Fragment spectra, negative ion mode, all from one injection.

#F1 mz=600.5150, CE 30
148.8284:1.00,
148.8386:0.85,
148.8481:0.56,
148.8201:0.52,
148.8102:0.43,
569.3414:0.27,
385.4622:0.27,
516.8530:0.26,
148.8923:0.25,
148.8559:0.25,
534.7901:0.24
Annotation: Reads as inorganic or metal-containing ion. Estimated probability 0.80. RT = 12.2 min

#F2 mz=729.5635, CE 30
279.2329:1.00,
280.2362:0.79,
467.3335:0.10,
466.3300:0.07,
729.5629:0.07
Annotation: Probably PE O-36:2, C41H80NO7P, as [M-H]-. The selected precursor is its M+1 isotope peak. Estimated probability 0.86. RT = 12.2 min

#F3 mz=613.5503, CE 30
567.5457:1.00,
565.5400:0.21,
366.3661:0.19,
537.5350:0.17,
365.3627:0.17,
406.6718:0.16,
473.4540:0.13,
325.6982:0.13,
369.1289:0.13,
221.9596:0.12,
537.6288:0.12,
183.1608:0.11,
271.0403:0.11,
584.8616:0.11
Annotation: Reads as inorganic or metal-containing ion. Estimated probability 0.80. RT = 12.2 min

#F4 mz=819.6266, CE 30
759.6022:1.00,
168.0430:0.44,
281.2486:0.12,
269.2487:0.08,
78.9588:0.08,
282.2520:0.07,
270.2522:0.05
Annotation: Tentatively the lipid SM 38:1;O3 (C43H87N2O7P, [M+HCOO]-). Estimated probability 0.61. RT = 12.2 min.
Assigned peaks: 78.9588 O3P-; 168.0430 C4H11NO4P-; 269.2487 C17H33O2-; 281.2486 C18H33O2-; 759.6022 C42H84N2O7P- (loss of C2H4O2)

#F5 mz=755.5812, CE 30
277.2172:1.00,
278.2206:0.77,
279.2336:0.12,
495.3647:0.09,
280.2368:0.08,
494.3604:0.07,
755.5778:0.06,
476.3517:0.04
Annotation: Tentatively the lipid PE O-38:3 (C43H82NO7P, [M-H]-). The selected precursor is its M+1 isotope peak. Estimated probability 0.51. RT = 12.2 min

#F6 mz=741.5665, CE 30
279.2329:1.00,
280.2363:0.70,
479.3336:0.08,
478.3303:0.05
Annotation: Probably PC O-34:3, C42H80NO7P, as [M-H]-. The selected precursor is its M+1 isotope peak. Estimated probability 0.71. RT = 12.3 min

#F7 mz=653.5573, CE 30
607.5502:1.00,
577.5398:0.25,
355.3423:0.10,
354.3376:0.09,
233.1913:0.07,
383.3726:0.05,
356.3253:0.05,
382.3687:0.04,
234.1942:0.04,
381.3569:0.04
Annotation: Ion formula C39H74NO6-; adduct and structure open. The selected precursor is its M+1 isotope peak. RT = 12.3 min

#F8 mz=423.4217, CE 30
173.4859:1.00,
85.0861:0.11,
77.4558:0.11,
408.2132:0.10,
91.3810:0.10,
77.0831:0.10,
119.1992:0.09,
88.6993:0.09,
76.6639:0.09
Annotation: Tentative composition C28H55O2-. Some main peaks are unassigned, so the spectrum may be mixed. RT = 12.3 min

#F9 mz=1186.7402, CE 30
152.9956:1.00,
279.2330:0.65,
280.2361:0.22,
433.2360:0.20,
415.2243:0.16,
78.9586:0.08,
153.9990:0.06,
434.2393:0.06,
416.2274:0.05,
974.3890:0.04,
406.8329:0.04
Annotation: Tentative composition C63H111O16P2-. The selected precursor is its M+1 isotope peak. Estimated probability 0.73. RT = 12.3 min

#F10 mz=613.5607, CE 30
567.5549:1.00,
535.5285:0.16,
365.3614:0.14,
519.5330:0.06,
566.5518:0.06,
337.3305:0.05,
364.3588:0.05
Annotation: Reads as inorganic or metal-containing ion. Estimated probability 0.80. RT = 12.3 min

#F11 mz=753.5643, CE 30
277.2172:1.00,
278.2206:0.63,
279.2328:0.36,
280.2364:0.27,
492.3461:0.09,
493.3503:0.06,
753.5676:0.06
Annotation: Tentatively the lipid PE O-38:4 (C43H80NO7P, [M-H]-). The selected precursor is its M+1 isotope peak. Estimated probability 0.56. RT = 12.4 min

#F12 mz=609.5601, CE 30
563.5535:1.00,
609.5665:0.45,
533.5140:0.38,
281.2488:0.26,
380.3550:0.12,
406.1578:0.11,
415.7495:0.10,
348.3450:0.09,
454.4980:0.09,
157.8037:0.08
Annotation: Tentative composition C37H73N2O4-. Likely class: Fatty Acyls. Estimated probability 0.67. RT = 12.4 min.
Assigned peaks: 281.2488 C18H33O2-; 380.3550 C24H46NO2-; 454.4980 C30H64NO-; 563.5535 C36H71N2O2- (loss of CH2O2)

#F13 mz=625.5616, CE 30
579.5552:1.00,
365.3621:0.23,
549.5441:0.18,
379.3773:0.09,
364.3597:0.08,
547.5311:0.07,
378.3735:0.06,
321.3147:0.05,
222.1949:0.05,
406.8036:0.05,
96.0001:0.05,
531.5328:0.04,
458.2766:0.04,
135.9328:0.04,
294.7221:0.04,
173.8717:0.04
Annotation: Ion formula C38H74NO5-; adduct and structure open. The selected precursor is its M+1 isotope peak. RT = 12.4 min

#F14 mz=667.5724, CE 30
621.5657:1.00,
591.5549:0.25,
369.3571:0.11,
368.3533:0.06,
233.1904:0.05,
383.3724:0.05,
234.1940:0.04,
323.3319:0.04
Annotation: Ion formula C40H76NO6-; adduct and structure open. The selected precursor is its M+1 isotope peak. RT = 12.4 min

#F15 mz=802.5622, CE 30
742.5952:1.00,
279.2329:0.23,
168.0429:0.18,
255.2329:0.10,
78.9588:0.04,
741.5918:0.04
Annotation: Tentative composition C43H81NO10P-. Some main peaks are unassigned, so the spectrum may be mixed. The spectrum may be mixed. RT = 12.4 min

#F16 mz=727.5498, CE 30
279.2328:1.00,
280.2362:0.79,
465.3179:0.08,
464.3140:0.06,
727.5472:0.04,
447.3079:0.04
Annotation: Probably PE O-36:3, C41H78NO7P, as [M-H]-. The selected precursor is its M+1 isotope peak. Estimated probability 0.89. RT = 12.4 min

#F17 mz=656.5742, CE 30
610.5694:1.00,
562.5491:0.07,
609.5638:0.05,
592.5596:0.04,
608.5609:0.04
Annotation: Reads as inorganic or metal-containing ion. Estimated probability 0.80. RT = 12.5 min

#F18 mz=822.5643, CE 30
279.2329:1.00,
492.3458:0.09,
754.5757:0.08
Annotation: Probably PE O-38:3, C43H82NO7P, as [M-H+HCOONa]-. Another ion of the same compound would help confirm this. Estimated probability 0.84. RT = 12.5 min.
Assigned peaks: 279.2329 C18H31O2-

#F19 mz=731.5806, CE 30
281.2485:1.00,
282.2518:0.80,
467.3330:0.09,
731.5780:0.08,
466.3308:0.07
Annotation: Probably PE O-36:1, C41H82NO7P, as [M-H]-. The selected precursor is its M+1 isotope peak. Estimated probability 0.87. RT = 12.5 min

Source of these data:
Source: Helicoverpa armigera
Mass spectrometer: Thermo Fusion Tribrid Orbitrap
Preparation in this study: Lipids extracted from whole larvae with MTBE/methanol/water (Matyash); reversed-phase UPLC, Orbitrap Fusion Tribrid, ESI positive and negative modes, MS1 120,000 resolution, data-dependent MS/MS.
Medium: artificial diet
Treatment: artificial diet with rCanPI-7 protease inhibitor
Material: whole larvae
Method: negative mode
Time: early response (0.5-6 h)
Project: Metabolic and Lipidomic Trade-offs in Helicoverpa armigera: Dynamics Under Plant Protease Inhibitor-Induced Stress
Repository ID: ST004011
